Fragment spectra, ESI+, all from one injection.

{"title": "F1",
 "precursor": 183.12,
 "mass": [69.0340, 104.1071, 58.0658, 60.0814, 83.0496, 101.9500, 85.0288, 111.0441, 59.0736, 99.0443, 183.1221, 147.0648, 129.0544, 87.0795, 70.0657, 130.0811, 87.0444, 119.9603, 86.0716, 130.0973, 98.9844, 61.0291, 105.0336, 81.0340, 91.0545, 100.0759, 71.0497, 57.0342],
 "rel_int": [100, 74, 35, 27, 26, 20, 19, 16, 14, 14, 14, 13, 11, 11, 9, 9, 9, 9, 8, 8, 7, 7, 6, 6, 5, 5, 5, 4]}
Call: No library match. No formula scored well. By mass alone: 130.0973 C5H12N3O+, 104.1071 C5H14NO+, 100.0759 C5H10NO+. Commonly read as 104.1071 (choline), though other structures fit. RT = 279 s

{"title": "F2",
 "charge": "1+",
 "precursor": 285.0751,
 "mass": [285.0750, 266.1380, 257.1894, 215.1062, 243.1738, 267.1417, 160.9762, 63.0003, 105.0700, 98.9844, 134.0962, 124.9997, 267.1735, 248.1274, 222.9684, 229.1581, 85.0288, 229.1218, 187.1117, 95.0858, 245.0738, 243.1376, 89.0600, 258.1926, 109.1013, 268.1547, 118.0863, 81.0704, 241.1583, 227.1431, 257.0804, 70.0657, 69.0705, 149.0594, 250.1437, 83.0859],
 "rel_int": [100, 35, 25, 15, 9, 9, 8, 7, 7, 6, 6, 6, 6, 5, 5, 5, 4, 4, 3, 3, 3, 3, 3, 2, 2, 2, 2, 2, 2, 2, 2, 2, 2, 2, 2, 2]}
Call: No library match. No formula scored well. By mass alone: 134.0962 C9H12N+, 118.0863 C5H12NO2+, 105.0700 C8H9+, 95.0858 C7H11+, 89.0600 C4H9O2+. RT = 279 s

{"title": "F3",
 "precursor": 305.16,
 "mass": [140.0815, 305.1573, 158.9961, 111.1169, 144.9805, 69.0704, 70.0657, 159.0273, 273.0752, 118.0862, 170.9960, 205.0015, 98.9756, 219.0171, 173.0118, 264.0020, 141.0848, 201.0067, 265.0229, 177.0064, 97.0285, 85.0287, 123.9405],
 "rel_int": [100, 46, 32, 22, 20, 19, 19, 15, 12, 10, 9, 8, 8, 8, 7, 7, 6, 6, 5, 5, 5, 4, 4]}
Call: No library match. No formula scored well. By mass alone: 140.0815 C6H10N3O+, 118.0862 C5H12NO2+, 111.1169 C8H15+. RT = 280 s

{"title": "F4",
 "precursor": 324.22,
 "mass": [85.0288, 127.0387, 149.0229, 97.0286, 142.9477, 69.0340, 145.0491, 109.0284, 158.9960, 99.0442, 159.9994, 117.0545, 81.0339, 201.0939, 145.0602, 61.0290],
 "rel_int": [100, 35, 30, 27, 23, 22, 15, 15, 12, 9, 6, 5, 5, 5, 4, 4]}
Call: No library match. No formula scored well. By mass alone: 109.0284 C6H5O2+, 99.0442 C5H7O2+, 97.0286 C5H5O2+, 85.0288 C4H5O2+. RT = 280 s

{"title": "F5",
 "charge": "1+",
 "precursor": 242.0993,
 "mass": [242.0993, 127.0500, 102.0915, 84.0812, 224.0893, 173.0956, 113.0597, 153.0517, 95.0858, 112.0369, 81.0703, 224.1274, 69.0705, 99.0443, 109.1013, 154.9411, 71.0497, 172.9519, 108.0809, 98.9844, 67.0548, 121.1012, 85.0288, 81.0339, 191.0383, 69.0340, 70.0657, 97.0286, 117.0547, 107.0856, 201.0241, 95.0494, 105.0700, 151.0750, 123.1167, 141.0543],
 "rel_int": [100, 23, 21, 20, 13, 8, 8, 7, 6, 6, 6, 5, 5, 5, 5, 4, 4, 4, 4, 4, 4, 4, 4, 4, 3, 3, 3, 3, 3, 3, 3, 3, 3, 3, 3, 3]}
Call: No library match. No formula scored well. By mass alone: 117.0547 C5H9O3+, 113.0597 C6H9O2+, 105.0700 C8H9+, 102.0915 C5H12NO+, 99.0443 C5H7O2+. RT = 282 s

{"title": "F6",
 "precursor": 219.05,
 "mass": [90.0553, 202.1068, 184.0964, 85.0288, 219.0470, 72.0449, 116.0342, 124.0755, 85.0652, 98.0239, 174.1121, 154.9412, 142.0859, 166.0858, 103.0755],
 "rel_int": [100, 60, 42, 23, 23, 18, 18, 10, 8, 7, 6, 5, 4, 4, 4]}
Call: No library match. No formula scored well. By mass alone: 116.0342 C4H6NO3+, 98.0239 C4H4NO2+. RT = 283 s

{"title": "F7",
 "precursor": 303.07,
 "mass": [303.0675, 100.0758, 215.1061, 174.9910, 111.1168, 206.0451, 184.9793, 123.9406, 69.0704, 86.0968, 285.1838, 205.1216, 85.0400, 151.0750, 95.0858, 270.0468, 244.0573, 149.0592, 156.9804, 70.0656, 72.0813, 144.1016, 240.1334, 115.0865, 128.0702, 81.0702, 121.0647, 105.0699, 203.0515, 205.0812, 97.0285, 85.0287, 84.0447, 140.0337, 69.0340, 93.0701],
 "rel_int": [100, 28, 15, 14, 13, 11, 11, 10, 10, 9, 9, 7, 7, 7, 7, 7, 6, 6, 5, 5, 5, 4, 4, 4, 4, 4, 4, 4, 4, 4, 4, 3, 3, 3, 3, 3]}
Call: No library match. No formula scored well. By mass alone: 140.0337 C6H6NO3+, 128.0702 C6H10NO2+, 121.0647 C8H9O+, 105.0699 C8H9+, 100.0758 C5H10NO+, 97.0285 C5H5O2+, 95.0858 C7H11+, 93.0701 C7H9+, 85.0400 C3H5N2O+, 85.0287 C4H5O2+, 84.0447 C4H6NO+, 81.0702 C6H9+. RT = 284 s

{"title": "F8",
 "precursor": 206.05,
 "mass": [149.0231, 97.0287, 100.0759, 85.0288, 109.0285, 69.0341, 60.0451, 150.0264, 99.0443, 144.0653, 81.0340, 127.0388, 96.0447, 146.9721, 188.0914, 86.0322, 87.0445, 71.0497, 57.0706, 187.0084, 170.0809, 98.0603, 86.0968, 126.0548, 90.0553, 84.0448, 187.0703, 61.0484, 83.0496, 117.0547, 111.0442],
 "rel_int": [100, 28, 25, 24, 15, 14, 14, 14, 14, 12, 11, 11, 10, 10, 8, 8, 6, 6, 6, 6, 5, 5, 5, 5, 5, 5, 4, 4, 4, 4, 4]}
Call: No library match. No formula scored well. By mass alone: 127.0388 C6H7O3+, 100.0759 C5H10NO+, 99.0443 C5H7O2+, 97.0287 C5H5O2+, 96.0447 C5H6NO+. RT = 284 s

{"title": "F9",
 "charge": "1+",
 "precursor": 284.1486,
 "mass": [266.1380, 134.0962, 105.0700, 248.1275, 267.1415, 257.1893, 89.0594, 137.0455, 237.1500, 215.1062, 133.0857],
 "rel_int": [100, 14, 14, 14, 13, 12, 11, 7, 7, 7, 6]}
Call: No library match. No formula scored well. By mass alone: 137.0455 C5H5N4O+, 134.0962 C9H12N+, 133.0857 C6H13O3+, 105.0700 C8H9+, 89.0594 C4H9O2+. RT = 285 s

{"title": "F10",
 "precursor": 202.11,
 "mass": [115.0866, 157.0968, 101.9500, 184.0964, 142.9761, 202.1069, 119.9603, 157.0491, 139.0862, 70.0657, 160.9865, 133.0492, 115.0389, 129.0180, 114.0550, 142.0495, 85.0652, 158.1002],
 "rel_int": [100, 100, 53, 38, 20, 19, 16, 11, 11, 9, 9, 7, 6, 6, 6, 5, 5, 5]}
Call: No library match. No formula scored well. RT = 285 s

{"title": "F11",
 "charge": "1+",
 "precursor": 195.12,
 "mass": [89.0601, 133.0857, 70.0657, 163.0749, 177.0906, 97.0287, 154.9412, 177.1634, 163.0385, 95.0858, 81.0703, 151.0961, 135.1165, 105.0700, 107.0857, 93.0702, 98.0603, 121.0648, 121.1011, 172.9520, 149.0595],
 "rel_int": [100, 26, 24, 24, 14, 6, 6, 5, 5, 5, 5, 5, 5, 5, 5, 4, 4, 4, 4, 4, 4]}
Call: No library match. No formula scored well. By mass alone: 151.0961 C6H15O4+, 95.0858 C7H11+. RT = 285 s

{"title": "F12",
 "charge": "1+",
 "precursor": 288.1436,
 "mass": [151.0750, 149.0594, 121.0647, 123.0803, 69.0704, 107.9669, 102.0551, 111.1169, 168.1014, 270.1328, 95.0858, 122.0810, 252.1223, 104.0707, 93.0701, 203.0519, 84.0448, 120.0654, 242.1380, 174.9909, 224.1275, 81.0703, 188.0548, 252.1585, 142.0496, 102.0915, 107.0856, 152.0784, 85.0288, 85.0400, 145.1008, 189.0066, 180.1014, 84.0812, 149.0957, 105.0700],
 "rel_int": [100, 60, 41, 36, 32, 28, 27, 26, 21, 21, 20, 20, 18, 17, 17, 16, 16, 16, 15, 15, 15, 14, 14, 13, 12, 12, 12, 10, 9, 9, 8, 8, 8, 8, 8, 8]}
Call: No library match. No formula scored well. By mass alone: 149.0957 C10H13O+, 142.0496 C6H8NO3+, 123.0803 C8H11O+, 122.0810 C4H12NO3+, 121.0647 C8H9O+, 120.0654 C4H10NO3+, 111.1169 C8H15+, 107.0856 C8H11+, 105.0700 C8H9+, 104.0707 C4H10NO2+, 102.0915 C5H12NO+, 102.0551 C4H8NO2+, 95.0858 C7H11+, 93.0701 C7H9+, 85.0400 C3H5N2O+, 84.0448 C4H6NO+. Commonly read as 84.0448 (glutamate or glutamine fragment), though other structures fit. RT = 286 s

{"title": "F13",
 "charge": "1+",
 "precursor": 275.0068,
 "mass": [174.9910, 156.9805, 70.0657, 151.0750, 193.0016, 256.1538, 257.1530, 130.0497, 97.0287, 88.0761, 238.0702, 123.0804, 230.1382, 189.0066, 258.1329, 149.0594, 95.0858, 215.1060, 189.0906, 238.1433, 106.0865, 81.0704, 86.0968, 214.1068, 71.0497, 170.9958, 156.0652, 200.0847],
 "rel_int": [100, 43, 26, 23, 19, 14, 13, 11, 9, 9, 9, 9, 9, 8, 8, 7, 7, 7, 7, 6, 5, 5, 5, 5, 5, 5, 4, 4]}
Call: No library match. No formula scored well. By mass alone: 97.0287 C5H5O2+. RT = 286 s

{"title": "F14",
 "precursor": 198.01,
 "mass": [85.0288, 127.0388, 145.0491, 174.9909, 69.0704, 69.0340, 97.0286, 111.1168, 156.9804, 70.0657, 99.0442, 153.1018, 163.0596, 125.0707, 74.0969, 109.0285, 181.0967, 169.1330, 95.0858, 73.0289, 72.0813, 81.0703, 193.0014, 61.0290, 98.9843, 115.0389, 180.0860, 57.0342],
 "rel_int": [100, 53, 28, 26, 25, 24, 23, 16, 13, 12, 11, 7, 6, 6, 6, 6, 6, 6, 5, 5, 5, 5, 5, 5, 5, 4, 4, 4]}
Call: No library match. No formula scored well. RT = 287 s

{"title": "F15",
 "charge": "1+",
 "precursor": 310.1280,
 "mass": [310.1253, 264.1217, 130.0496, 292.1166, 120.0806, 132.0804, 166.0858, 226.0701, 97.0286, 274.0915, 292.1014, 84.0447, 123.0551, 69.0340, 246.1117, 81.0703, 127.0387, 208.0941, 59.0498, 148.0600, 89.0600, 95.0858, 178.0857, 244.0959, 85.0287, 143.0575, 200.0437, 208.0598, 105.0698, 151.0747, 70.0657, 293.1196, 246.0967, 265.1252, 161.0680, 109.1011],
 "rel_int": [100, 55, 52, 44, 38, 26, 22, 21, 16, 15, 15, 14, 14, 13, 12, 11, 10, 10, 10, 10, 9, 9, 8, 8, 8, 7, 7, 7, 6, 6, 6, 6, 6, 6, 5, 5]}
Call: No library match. No formula scored well. By mass alone: 148.0600 C5H10NO4+, 132.0804 C9H10N+, 130.0496 C5H8NO3+, 127.0387 C6H7O3+, 123.0551 C6H7N2O+, 120.0806 C8H10N+, 109.1011 C8H13+, 105.0698 C8H9+, 97.0286 C5H5O2+, 95.0858 C7H11+, 89.0600 C4H9O2+, 85.0287 C4H5O2+, 84.0447 C4H6NO+. Commonly read as 120.0806 (phenylalanine immonium), 89.0600 (polyethylene glycol unit), 84.0447 (glutamate or glutamine fragment), though other structures fit. RT = 288 s

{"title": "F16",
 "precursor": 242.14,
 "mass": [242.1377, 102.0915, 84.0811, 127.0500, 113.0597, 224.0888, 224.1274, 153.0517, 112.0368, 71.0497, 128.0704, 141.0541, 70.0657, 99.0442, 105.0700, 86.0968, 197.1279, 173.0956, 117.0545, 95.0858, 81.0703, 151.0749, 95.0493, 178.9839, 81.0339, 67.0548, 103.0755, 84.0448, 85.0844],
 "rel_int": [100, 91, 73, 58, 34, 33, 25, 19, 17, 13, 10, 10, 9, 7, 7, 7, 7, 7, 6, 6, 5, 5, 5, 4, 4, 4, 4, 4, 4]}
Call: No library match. No formula scored well. By mass alone: 141.0541 C7H9O3+, 128.0704 C6H10NO2+, 117.0545 C5H9O3+, 113.0597 C6H9O2+, 105.0700 C8H9+, 102.0915 C5H12NO+, 99.0442 C5H7O2+, 95.0858 C7H11+, 95.0493 C6H7O+, 86.0968 C5H12N+, 84.0811 C5H10N+. Commonly read as 84.0811 (lysine or pipecolate immonium), though other structures fit. RT = 288 s

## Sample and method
Organism or sample type: Aspergillus wentii
MS platform: Q Exactive
Dataset: FAC-MS A terreus
